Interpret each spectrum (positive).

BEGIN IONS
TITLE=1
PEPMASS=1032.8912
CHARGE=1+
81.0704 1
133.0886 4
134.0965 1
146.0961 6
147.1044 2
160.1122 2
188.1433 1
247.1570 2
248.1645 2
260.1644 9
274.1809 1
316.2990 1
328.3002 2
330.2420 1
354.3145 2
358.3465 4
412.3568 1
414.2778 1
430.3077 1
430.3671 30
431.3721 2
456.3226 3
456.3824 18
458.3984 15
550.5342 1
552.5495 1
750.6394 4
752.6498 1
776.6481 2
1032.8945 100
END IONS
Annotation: By mass alone: 160.1122 C11H14N+, 146.0961 C10H12N+. No confident formula. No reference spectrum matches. tR 4.3 min.

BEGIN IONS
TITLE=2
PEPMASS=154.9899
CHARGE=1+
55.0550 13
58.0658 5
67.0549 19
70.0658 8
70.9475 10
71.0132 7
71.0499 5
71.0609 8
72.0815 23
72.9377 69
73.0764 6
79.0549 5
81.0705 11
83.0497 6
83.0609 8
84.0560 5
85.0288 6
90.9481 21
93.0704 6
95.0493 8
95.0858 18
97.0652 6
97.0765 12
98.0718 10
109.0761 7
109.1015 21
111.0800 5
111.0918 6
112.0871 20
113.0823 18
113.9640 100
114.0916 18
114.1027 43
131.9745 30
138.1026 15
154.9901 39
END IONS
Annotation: Probably not a sample metabolite as such: iron adduct ion, FeC4H7N2O+. Estimated probability 0.93. tR 4.6 min.

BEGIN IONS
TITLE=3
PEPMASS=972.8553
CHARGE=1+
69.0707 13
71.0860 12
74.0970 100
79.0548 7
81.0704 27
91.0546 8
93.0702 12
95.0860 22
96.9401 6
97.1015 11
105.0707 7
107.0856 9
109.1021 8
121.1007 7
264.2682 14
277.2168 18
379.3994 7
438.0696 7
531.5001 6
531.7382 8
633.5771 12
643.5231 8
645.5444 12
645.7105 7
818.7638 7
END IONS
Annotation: By mass alone: 109.1021 C8H13+, 107.0856 C8H11+, 105.0707 C8H9+, 97.1015 C7H13+, 95.0860 C7H11+, 93.0702 C7H9+, 91.0546 C7H7+, 81.0704 C6H9+, 79.0548 C6H7+, 74.0970 C4H12N+, 71.0860 C5H11+, 69.0707 C5H9+. No confident formula. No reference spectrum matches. tR 4.7 min.

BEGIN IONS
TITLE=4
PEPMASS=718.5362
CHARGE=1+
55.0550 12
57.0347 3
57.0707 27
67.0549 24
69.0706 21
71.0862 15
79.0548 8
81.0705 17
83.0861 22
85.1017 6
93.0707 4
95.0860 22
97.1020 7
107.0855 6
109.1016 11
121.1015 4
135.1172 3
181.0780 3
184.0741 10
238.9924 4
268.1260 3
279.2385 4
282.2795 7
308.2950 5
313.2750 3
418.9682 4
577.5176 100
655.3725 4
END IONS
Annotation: Composition C39H77NO8P+; not identified further. Likely class: Glycerophospholipids. Estimated probability 1.00. tR 4.9 min.
Peaks: 55.0550: C4H7+; 57.0707: C4H9+; 67.0549: C5H7+; 69.0706: C5H9+; 71.0862: C5H11+; 79.0548: C6H7+; 81.0705: C6H9+; 83.0861: C6H11+; 85.1017: C6H13+; 93.0707: C7H9+; 95.0860: C7H11+; 97.1020: C7H13+; 107.0855: C8H11+; 109.1016: C8H13+; 184.0741: C5H15NO4P+; 282.2795: C18H36NO+; 308.2950: C20H38NO+

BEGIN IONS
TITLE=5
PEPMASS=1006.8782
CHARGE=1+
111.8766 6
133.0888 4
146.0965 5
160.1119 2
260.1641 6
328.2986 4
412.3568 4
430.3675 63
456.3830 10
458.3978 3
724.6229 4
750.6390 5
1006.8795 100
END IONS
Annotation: Best ion formula, uncertain: C65H116NO6+. Estimated probability 0.65. tR 5.1 min.
Peaks: 260.1641: C16H22NO2+; 412.3568: C28H46NO+; 430.3675: C28H48NO2+; 724.6229: C47H82NO4+; 750.6390: C49H84NO4+; 1006.8795: precursor

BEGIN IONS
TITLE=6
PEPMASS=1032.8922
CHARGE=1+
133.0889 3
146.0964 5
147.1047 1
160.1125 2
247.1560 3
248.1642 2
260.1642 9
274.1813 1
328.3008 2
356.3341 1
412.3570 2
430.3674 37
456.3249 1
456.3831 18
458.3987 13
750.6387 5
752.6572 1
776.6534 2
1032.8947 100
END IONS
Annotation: By mass alone: 160.1125 C11H14N+, 146.0964 C10H12N+. No confident formula. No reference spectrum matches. tR 5.2 min.

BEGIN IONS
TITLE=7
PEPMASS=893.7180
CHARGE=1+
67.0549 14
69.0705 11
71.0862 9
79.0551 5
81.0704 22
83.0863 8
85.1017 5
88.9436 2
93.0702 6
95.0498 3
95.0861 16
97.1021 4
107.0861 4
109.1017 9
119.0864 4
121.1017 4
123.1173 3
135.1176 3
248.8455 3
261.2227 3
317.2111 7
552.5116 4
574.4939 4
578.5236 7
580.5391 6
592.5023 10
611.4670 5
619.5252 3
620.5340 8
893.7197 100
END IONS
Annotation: Ion C55H98NaO7+, likely [M+Na]+ of C55H98O7; structure open. Estimated probability 0.72. tR 5.4 min.
Peaks: 67.0549: C5H7+; 69.0705: C5H9+; 71.0862: C5H11+; 79.0551: C6H7+; 81.0704: C6H9+; 83.0863: C6H11+; 85.1017: C6H13+; 93.0702: C7H9+; 95.0498: C6H7O+; 95.0861: C7H11+; 97.1021: C7H13+; 107.0861: C8H11+; 109.1017: C8H13+; 119.0864: C9H11+; 121.1017: C9H13+; 123.1173: C9H15+; 135.1176: C10H15+; 261.2227: C18H29O+; 893.7197: precursor

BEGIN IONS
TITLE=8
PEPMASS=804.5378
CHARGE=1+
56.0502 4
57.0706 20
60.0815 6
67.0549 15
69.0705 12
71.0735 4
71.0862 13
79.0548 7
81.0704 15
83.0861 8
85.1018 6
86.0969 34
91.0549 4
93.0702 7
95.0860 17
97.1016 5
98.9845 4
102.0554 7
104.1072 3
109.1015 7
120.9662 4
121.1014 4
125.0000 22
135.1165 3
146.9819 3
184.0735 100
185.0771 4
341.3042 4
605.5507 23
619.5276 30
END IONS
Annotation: By mass alone: 109.1015 C8H13+, 102.0554 C4H8NO2+, 97.1016 C7H13+, 95.0860 C7H11+, 93.0702 C7H9+, 86.0969 C5H12N+, 85.1018 C6H13+, 83.0861 C6H11+, 81.0704 C6H9+, 79.0548 C6H7+, 71.0862 C5H11+, 69.0705 C5H9+, 67.0549 C5H7+, 60.0815 C3H10N+, 57.0706 C4H9+. No confident formula. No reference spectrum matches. tR 5.6 min.

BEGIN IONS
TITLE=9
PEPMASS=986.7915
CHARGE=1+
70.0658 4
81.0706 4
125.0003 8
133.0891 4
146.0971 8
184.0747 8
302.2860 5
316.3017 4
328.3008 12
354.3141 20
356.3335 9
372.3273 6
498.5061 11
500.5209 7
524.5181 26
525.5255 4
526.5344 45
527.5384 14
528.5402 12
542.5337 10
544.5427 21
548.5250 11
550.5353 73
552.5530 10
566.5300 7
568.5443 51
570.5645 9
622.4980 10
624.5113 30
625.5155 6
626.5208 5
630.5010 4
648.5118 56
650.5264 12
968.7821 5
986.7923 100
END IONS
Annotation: By mass alone: 146.0971 C10H12N+, 81.0706 C6H9+, 70.0658 C4H8N+. No confident formula. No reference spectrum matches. tR 5.6 min.

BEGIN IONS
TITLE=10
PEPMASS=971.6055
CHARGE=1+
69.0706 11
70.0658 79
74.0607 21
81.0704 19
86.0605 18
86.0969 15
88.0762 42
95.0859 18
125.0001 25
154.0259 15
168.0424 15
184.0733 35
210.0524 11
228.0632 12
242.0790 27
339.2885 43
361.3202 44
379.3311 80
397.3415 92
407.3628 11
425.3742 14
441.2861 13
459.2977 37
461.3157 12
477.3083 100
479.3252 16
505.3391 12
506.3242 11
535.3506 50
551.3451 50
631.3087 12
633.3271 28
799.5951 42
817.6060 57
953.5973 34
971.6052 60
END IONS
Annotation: Neutral losses: H2O to 953.5973. By mass alone: 95.0859 C7H11+, 88.0762 C4H10NO+, 86.0969 C5H12N+, 86.0605 C4H8NO+, 81.0704 C6H9+, 74.0607 C3H8NO+, 70.0658 C4H8N+, 69.0706 C5H9+. Possible markers: 70.0658 (proline immonium). No confident formula. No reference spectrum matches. tR 5.6 min.

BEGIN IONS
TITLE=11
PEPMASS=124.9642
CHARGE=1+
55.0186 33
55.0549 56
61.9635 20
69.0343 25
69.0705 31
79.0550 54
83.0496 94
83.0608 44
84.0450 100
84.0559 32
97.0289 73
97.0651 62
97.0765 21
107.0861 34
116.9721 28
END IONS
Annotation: No confident formula. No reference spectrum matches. tR 5.8 min.

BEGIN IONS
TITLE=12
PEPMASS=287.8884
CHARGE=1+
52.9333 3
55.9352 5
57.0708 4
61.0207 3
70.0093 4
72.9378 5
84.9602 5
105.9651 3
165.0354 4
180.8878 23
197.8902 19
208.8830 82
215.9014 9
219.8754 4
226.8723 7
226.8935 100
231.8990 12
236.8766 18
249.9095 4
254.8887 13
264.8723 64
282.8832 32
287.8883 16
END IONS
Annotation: Reads as inorganic or metal-containing ion. Estimated probability 0.80. tR 6.2 min.

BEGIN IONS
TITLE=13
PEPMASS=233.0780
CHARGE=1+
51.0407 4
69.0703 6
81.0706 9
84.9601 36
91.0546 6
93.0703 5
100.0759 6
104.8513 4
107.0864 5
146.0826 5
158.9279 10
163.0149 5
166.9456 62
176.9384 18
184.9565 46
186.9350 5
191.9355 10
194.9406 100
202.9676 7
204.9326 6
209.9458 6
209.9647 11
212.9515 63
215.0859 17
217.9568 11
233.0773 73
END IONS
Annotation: By mass alone: 107.0864 C8H11+, 100.0759 C5H10NO+, 91.0546 C7H7+, 81.0706 C6H9+, 69.0703 C5H9+. No confident formula. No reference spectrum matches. tR 6.6 min.

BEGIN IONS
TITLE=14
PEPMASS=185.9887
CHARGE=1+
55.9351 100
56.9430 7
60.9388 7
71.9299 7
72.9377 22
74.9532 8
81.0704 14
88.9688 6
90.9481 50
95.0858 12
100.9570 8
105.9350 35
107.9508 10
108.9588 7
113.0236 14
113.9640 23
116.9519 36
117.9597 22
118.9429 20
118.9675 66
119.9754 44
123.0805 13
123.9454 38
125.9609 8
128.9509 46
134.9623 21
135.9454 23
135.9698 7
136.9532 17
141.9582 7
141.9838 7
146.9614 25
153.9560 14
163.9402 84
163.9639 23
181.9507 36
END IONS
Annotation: Reads as inorganic or metal-containing ion. Estimated probability 0.80. tR 6.7 min.

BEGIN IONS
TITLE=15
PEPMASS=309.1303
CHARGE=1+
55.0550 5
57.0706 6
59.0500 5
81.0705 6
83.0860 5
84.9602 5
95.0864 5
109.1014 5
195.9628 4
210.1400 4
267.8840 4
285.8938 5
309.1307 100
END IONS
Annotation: Best ion formula, uncertain: C11H21N2O8+. The call may need more than this one scan. Estimated probability 0.56. tR 7.0 min.
Peaks: 55.0550: C4H7+; 57.0706: C4H9+; 59.0500: C3H7O+; 81.0705: C6H9+; 83.0860: C6H11+; 95.0864: C7H11+; 109.1014: C8H13+; 309.1307: precursor
Chance of each structure for C11H20N2O8 [M+H]+: NC(=O)CCC(NCC(=O)C(O)C(O)C(O)CO)C(=O)O 0.26; other 0.74

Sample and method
Instrument: Q Exactive Plus
Study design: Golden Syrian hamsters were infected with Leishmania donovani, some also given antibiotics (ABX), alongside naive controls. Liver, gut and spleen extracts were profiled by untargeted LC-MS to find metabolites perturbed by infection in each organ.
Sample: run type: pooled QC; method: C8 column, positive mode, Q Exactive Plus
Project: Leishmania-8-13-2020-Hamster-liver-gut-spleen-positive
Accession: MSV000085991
